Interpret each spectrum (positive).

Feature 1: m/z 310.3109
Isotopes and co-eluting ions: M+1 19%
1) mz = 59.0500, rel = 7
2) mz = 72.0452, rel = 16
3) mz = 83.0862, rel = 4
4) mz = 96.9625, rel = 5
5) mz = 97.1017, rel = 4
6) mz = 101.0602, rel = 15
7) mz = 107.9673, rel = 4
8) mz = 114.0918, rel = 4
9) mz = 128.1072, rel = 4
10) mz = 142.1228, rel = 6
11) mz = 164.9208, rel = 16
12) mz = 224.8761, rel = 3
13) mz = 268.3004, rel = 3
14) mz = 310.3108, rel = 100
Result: Ion formula probably C20H40NO+. A better scan would help confirm this. (p = 0.76). RT 324 s. Energy setting: 27.5.
Annotated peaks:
  310.3108 = C20H40NO+ (precursor)
  268.3004 = C18H38N+ (loss of C2H2O)
  142.1228 = C8H16NO+
  128.1072 = C7H14NO+
  114.0918 = C6H12NO+
  97.1017 = C7H13+
  83.0862 = C6H11+
  72.0452 = C3H6NO+
  59.0500 = C3H7O+

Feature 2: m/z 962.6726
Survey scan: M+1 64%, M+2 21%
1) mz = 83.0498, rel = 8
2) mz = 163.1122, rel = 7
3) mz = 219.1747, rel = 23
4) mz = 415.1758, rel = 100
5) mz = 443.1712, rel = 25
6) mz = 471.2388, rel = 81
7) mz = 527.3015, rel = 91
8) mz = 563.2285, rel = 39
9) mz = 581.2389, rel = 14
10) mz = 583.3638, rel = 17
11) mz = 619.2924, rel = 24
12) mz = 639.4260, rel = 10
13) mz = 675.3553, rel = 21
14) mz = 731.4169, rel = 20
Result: Low-mass fragments fit 163.1122 C11H15O+, 83.0498 C5H7O+. No confident formula. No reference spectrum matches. RT 357 s. Energy setting: 27.5.

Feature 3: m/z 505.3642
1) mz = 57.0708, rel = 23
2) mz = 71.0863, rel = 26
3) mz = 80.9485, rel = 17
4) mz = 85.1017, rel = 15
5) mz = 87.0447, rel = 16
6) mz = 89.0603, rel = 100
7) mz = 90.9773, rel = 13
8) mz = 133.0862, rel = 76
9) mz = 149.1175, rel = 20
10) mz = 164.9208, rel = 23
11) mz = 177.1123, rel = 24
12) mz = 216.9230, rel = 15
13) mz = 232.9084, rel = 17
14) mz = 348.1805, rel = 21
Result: Low-mass fragments fit 149.1175 C7H17O3+, 133.0862 C6H13O3+, 89.0603 C4H9O2+, 87.0447 C4H7O2+, 85.1017 C6H13+, 71.0863 C5H11+. Possible markers: 133.0862 (polyethylene glycol unit), 89.0603 (polyethylene glycol unit). No confident formula. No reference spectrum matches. The spectrum may be mixed. RT 369 s. Energy setting: 27.5.

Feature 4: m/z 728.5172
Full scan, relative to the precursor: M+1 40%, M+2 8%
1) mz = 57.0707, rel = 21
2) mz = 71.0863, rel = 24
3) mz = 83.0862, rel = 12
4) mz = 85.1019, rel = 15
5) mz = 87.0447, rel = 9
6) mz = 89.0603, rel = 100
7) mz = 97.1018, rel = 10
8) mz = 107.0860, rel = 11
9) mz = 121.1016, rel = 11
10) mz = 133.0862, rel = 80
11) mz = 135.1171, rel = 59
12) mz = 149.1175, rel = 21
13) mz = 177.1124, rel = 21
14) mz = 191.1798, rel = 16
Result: Ion formula probably C36H74NO13+. The call may need more than this one scan. (p = 0.81). RT 374 s. Energy setting: 27.5.
Candidates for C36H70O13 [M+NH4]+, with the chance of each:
  CCCCCCCCCC(=O)OCCOCCOCCOCCOCCOCCOCCOCCOCCOCCOC(=O)CCCCC, p=0.12
  CCCCC(CC)C(=O)OCCOCCOCCOCCOCCOCCOCCOCCOCCOCCOC(=O)C(CC)CCCC, p=0.08
  CCCCCCCC(=O)OCCOCCOCCOCCOCCOCCOCCOCCOCCOCCOC(=O)C(CC)CCCC, p=0.04
  none of these, p=0.76
Annotated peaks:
  191.1798 = C14H23+
  177.1124 = C8H17O4+
  149.1175 = C7H17O3+
  133.0862 = C6H13O3+
  107.0860 = C8H11+
  97.1018 = C7H13+
  89.0603 = C4H9O2+
  87.0447 = C4H7O2+
  85.1019 = C6H13+
  83.0862 = C6H11+
  71.0863 = C5H11+
  57.0707 = C4H9+

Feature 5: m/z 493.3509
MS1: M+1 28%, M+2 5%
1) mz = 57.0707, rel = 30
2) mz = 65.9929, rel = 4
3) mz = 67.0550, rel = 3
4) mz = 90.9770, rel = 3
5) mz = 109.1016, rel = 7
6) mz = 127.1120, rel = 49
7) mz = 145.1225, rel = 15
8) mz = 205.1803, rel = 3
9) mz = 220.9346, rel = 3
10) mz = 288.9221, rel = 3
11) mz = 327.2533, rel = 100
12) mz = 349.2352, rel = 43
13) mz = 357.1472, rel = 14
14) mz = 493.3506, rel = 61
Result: Ion formula probably C27H50NaO6+. RT 397 s. Energy setting: 27.5.
Annotated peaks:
  493.3506 = C27H50NaO6+ (precursor)
  327.2533 = C17H36NaO4+
  145.1225 = C8H17O2+
  127.1120 = C8H15O+
  109.1016 = C8H13+
  57.0707 = C4H9+

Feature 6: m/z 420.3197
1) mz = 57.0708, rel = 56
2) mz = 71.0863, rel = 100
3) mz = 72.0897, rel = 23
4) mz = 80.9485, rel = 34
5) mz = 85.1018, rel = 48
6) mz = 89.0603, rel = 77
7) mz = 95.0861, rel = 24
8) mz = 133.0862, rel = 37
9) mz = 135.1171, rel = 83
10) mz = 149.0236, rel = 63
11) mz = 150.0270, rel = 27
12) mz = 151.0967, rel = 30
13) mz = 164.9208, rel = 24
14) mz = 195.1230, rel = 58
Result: Tentatively Diisononyl phthalate, CC(C)CCCCCCOC(=O)c1ccccc1C(=O)OCCCCCCC(C)C or a related isomer (C26H42O4, [M+H]+). Class: Benzene and substituted derivatives. What was isolated is the M+1 isotope of that ion. (p = 0.52) The spectrum may be mixed. RT 406 s. Energy setting: 27.5.

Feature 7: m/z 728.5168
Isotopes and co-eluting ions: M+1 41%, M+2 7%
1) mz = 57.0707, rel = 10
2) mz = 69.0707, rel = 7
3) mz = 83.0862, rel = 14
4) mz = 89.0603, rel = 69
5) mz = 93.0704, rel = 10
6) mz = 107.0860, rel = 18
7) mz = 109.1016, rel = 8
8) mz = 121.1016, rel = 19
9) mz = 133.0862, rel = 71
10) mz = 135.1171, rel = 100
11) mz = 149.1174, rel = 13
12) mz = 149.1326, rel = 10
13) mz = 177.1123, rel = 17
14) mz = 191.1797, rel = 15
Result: Ion formula probably C36H74NO13+. The call may need more than this one scan. (p = 0.81). RT 416 s. Energy setting: 27.5.
Candidates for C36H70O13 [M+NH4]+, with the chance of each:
  CCCCCCCCCC(=O)OCCOCCOCCOCCOCCOCCOCCOCCOCCOCCOC(=O)CCCCC, p=0.12
  CCCCC(CC)C(=O)OCCOCCOCCOCCOCCOCCOCCOCCOCCOCCOC(=O)C(CC)CCCC, p=0.08
  CCCCCCCC(=O)OCCOCCOCCOCCOCCOCCOCCOCCOCCOCCOC(=O)C(CC)CCCC, p=0.04
  none of these, p=0.76
Annotated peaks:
  191.1797 = C14H23+
  177.1123 = C8H17O4+
  149.1326 = C11H17+
  149.1174 = C7H17O3+
  133.0862 = C6H13O3+
  109.1016 = C8H13+
  107.0860 = C8H11+
  93.0704 = C7H9+
  89.0603 = C4H9O2+
  83.0862 = C6H11+
  69.0707 = C5H9+
  57.0707 = C4H9+

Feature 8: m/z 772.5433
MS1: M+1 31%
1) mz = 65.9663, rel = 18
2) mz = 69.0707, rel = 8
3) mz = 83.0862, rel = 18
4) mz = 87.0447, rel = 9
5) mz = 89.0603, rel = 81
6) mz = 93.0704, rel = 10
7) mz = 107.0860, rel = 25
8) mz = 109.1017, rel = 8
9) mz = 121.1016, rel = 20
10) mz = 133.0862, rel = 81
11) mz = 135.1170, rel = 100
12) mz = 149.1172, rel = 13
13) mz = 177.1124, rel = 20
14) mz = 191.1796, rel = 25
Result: Ion formula probably C38H78NO14+. The call may need more than this one scan. (p = 0.79). RT 417 s. Energy setting: 27.5.
Annotated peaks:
  191.1796 = C14H23+
  177.1124 = C8H17O4+
  149.1172 = C7H17O3+
  133.0862 = C6H13O3+
  109.1017 = C8H13+
  107.0860 = C8H11+
  93.0704 = C7H9+
  89.0603 = C4H9O2+
  87.0447 = C4H7O2+
  83.0862 = C6H11+
  69.0707 = C5H9+

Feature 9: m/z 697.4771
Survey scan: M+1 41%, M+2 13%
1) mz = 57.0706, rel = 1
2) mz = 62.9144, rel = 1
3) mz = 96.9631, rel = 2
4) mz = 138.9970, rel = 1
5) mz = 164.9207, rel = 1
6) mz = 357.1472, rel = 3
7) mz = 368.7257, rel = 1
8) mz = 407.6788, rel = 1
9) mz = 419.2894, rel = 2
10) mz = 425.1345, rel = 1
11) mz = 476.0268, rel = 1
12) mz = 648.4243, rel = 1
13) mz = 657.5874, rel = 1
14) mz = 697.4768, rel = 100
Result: Low-mass fragments fit 57.0706 C4H9+. No confident formula. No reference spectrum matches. RT 427 s. Energy setting: 27.5.

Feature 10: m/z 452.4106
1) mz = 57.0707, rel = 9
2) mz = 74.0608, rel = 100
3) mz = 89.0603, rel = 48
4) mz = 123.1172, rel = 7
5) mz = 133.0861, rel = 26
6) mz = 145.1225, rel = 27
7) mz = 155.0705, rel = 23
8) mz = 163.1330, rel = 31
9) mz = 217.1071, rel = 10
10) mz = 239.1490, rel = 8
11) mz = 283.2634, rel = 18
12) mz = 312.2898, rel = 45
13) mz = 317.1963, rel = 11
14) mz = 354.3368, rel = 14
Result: Low-mass fragments fit 163.1330 C8H19O3+, 133.0861 C6H13O3+, 89.0603 C4H9O2+, 74.0608 C3H8NO+, 57.0707 C4H9+. Possible markers: 133.0861 (polyethylene glycol unit), 89.0603 (polyethylene glycol unit). No confident formula. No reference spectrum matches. The spectrum may be mixed. RT 478 s. Energy setting: 27.5.

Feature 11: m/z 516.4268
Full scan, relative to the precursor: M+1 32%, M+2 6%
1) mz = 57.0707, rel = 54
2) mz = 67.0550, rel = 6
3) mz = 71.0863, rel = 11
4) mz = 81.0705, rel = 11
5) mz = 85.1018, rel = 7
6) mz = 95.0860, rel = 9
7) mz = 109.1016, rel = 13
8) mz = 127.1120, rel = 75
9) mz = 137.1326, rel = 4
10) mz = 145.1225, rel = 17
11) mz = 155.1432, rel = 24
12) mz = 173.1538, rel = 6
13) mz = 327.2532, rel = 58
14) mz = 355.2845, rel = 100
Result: The ion is C29H58NO6+. (p = 1.00). RT 484 s. Energy setting: 27.5.
Annotated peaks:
  173.1538 = C10H21O2+
  155.1432 = C10H19O+
  145.1225 = C8H17O2+
  127.1120 = C8H15O+
  109.1016 = C8H13+
  95.0860 = C7H11+
  85.1018 = C6H13+
  81.0705 = C6H9+
  71.0863 = C5H11+
  67.0550 = C5H7+
  57.0707 = C4H9+

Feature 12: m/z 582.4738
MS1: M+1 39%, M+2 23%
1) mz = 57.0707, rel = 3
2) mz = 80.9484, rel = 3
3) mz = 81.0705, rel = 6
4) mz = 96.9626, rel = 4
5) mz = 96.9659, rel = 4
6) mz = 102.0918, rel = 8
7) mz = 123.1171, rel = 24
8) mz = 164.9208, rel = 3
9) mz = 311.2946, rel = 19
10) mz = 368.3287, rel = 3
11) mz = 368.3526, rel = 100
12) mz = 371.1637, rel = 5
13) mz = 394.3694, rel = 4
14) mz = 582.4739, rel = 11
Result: The ion is C34H64NO6+. RT 499 s. Energy setting: 27.5.

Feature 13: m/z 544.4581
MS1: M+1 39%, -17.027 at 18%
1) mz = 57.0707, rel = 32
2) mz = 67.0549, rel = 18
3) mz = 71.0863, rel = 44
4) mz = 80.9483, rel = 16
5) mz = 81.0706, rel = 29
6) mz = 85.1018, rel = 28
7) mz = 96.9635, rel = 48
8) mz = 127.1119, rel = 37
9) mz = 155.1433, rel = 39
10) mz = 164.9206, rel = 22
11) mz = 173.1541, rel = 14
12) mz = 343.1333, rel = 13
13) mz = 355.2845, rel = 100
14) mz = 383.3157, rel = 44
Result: The ion is C31H62NO6+. RT 512 s. Energy setting: 27.5.

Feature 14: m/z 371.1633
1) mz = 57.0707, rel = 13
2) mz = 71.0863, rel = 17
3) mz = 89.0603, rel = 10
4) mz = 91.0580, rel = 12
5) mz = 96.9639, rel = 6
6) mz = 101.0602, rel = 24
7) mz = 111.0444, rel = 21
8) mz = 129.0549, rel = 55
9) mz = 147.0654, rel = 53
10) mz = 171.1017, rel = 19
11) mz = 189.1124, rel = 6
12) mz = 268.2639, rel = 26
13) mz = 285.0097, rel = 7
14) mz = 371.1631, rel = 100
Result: Low-mass fragments fit 129.0549 C6H9O3+, 111.0444 C6H7O2+, 101.0602 C5H9O2+, 89.0603 C4H9O2+, 71.0863 C5H11+, 57.0707 C4H9+. Possible markers: 89.0603 (polyethylene glycol unit). No confident formula. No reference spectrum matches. The spectrum may be mixed. RT 526 s. Energy setting: 27.5.

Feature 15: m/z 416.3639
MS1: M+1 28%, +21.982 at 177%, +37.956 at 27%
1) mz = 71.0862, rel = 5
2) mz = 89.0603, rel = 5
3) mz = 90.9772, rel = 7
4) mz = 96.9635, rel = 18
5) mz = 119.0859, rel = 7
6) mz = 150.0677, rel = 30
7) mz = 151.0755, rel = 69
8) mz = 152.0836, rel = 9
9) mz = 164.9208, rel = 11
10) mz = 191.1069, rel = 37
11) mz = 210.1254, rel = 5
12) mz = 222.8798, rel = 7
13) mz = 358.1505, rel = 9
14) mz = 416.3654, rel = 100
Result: Low-mass fragments fit 119.0859 C9H11+, 89.0603 C4H9O2+, 71.0862 C5H11+. No confident formula. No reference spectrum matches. RT 537 s. Energy setting: 27.5.

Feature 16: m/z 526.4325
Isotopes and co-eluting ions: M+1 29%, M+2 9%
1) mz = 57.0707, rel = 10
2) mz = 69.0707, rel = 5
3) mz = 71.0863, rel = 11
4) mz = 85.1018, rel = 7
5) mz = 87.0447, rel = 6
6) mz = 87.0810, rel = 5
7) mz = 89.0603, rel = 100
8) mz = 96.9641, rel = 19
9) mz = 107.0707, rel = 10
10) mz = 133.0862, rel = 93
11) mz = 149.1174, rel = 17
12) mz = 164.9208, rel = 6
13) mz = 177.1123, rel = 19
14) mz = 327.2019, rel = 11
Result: C27H60NO8+; most likely C27H56O8 as [M+NH4]+. No structure assigned. (p = 0.87). RT 548 s. Energy setting: 27.5.
Candidates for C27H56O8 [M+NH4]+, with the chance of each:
  CCCCCCCCCCCCCOCCOCCOCCOCCOCCOCCOCCO, p=0.13
  CC(C)CCCCCCCCCCOCCOCCOCCOCCOCCOCCOCCO, p=0.07
  CCCCCCCCCCCC(C)OCCOCCOCCOCCOCCOCCOCCO (in silico), p=0.04
  none of these, p=0.76
Annotated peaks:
  327.2019 = C14H31O8+
  149.1174 = C7H17O3+
  107.0707 = C4H11O3+
  87.0810 = C5H11O+
  87.0447 = C4H7O2+
  85.1018 = C6H13+
  71.0863 = C5H11+
  69.0707 = C5H9+
  57.0707 = C4H9+

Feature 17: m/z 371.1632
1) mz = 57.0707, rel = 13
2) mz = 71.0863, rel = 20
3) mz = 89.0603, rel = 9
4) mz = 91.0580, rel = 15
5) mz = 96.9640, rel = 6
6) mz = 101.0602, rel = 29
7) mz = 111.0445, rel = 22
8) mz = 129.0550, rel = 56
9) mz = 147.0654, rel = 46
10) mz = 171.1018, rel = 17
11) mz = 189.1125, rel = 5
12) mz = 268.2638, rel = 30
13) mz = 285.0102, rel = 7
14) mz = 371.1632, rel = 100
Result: Low-mass fragments fit 129.0550 C6H9O3+, 111.0445 C6H7O2+, 101.0602 C5H9O2+, 89.0603 C4H9O2+, 71.0863 C5H11+, 57.0707 C4H9+. Possible markers: 89.0603 (polyethylene glycol unit). No confident formula. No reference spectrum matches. The spectrum may be mixed. RT 550 s. Energy setting: 27.5.

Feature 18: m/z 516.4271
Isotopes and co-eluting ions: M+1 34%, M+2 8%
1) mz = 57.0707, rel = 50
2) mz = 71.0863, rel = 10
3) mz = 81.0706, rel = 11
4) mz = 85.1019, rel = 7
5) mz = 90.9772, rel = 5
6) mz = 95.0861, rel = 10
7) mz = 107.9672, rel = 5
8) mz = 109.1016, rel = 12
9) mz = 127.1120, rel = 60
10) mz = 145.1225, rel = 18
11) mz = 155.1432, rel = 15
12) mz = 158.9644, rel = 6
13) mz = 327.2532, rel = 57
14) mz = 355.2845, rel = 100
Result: The ion is C29H58NO6+. (p = 1.00). RT 559 s. Energy setting: 27.5.
Annotated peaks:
  155.1432 = C10H19O+
  145.1225 = C8H17O2+
  127.1120 = C8H15O+
  109.1016 = C8H13+
  95.0861 = C7H11+
  85.1019 = C6H13+
  81.0706 = C6H9+
  71.0863 = C5H11+
  57.0707 = C4H9+

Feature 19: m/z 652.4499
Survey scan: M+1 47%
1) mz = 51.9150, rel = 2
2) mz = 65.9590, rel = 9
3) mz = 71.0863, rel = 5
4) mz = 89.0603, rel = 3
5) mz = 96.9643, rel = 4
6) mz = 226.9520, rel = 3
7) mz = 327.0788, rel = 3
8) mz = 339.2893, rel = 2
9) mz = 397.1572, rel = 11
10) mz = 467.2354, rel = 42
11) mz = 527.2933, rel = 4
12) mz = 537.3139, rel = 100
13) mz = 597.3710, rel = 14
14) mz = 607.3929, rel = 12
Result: Losses from the precursor: C2H7N to 607.3929. Low-mass fragments fit 71.0863 C5H11+. No confident formula. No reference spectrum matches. RT 573 s. Energy setting: 27.5.

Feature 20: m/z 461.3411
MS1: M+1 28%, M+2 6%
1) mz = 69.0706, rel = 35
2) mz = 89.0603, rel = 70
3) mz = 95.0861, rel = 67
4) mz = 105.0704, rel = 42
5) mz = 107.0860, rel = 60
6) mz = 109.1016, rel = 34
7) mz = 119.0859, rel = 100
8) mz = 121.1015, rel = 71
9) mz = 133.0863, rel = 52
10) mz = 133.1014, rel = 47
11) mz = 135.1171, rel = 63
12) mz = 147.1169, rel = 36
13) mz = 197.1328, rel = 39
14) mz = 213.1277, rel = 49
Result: Low-mass fragments fit 133.1014 C10H13+, 133.0863 C6H13O3+, 119.0859 C9H11+, 109.1016 C8H13+, 107.0860 C8H11+, 105.0704 C8H9+, 95.0861 C7H11+, 89.0603 C4H9O2+, 69.0706 C5H9+. Possible markers: 133.0863 (polyethylene glycol unit), 89.0603 (polyethylene glycol unit). No confident formula. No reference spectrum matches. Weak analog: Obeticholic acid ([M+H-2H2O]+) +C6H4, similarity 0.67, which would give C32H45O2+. RT 583 s. Energy setting: 27.5.

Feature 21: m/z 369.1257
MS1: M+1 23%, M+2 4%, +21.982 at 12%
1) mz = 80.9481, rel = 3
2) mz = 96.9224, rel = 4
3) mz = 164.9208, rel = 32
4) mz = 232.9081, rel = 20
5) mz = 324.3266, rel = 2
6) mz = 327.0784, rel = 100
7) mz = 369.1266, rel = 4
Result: C21H22O4P+; most likely C21H21O4P as [M+H]+. No structure assigned. RT 585 s. Energy setting: 27.5.

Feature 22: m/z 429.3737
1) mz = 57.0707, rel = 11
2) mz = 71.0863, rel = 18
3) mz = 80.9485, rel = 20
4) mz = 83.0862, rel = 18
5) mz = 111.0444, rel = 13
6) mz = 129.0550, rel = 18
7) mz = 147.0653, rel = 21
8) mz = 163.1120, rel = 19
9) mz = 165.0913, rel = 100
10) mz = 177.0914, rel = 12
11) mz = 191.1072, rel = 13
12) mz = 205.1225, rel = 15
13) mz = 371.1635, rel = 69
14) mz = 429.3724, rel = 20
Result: Ion formula probably C29H49O2+. (p = 0.80) The spectrum may be mixed. RT 622 s. Energy setting: 27.5.
Annotated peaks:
  429.3724 = C29H49O2+ (precursor)
  205.1225 = C13H17O2+
  191.1072 = C12H15O2+
  177.0914 = C11H13O2+
  165.0913 = C10H13O2+
  163.1120 = C11H15O+
  111.0444 = C6H7O2+
  83.0862 = C6H11+
  71.0863 = C5H11+
  57.0707 = C4H9+

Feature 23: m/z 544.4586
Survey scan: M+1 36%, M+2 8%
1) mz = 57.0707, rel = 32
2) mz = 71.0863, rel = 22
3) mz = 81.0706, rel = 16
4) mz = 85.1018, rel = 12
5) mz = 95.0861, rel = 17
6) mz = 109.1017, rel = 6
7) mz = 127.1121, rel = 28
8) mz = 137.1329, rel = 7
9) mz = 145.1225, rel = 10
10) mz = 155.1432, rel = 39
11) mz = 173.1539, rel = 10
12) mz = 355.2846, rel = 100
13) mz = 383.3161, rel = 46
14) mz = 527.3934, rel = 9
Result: The ion is C31H62NO6+. (p = 1.00). RT 623 s. Energy setting: 27.5.
Annotated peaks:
  383.3161 = C23H43O4+
  173.1539 = C10H21O2+
  155.1432 = C10H19O+
  145.1225 = C8H17O2+
  137.1329 = C10H17+
  127.1121 = C8H15O+
  109.1017 = C8H13+
  95.0861 = C7H11+
  85.1018 = C6H13+
  81.0706 = C6H9+
  71.0863 = C5H11+
  57.0707 = C4H9+

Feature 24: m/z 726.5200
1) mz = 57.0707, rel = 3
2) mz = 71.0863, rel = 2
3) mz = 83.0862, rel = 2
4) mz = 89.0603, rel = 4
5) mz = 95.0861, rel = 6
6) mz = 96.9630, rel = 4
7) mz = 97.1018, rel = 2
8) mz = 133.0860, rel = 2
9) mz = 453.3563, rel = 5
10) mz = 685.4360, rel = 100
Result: Ion formula probably C39H78KNO6P+. Another ion of the same compound would help confirm this. Some main peaks are unassigned, so the spectrum may be mixed. The spectrum may be mixed. RT 641 s. Energy setting: 27.5.

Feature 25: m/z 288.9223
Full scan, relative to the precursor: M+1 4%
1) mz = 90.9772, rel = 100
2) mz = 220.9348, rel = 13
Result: Likely inorganic or metal-containing ion. (p = 0.80). RT 657 s. Energy setting: 27.5.

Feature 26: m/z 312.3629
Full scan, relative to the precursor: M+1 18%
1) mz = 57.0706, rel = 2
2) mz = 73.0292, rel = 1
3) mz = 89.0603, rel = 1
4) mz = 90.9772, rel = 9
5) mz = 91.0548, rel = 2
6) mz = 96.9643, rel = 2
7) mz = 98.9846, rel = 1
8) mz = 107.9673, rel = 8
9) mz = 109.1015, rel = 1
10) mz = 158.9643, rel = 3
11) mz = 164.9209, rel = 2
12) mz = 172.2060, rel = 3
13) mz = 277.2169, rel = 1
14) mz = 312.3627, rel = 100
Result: Low-mass fragments fit 109.1015 C8H13+, 91.0548 C7H7+, 89.0603 C4H9O2+, 73.0292 C3H5O2+, 57.0706 C4H9+. Possible markers: 91.0548 (benzyl or tropylium). No confident formula. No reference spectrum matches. RT 658 s. Energy setting: 27.5.

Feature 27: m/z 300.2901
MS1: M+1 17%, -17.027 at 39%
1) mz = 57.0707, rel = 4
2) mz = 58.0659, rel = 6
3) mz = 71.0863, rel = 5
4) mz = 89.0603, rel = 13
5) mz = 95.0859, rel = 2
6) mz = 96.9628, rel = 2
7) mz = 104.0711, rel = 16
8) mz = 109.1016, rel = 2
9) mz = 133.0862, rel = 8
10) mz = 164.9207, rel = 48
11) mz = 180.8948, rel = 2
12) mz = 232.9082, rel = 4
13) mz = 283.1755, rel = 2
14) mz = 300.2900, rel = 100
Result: The ion is C18H38NO2+. RT 658 s. Energy setting: 27.5.

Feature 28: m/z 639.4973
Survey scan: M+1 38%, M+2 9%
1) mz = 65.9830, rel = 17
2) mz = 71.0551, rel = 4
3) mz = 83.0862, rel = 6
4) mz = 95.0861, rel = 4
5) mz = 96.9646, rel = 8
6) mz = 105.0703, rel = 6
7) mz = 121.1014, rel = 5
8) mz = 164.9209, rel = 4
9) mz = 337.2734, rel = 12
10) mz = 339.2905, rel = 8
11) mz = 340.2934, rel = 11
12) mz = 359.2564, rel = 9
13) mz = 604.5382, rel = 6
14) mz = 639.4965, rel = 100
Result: Ion formula probably C39H68NaO5+. A better scan would help confirm this. RT 663 s. Energy setting: 27.5.

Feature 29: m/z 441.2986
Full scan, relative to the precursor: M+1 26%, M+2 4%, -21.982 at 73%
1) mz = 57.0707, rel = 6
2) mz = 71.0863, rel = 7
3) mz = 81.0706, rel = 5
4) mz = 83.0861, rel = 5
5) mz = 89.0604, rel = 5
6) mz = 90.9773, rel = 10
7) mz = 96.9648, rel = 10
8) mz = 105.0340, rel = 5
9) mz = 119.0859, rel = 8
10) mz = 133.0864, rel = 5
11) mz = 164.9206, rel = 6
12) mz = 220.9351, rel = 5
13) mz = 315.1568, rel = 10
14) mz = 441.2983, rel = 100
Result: Ion formula probably C26H42NaO4+. RT 685 s. Energy setting: 27.5.

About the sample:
Source: Homo sapiens
Mass spectrometer: Thermo Q Exactive Orbitrap
Sample: material: adipose tissue; clinical group: healthy; extract: hexane phase (neutral lipids); sample source: Abdominal WAT; chromatography: Reversed phase; Thermo Accucore C18 (150 x 2.1mm,2.6um)
Data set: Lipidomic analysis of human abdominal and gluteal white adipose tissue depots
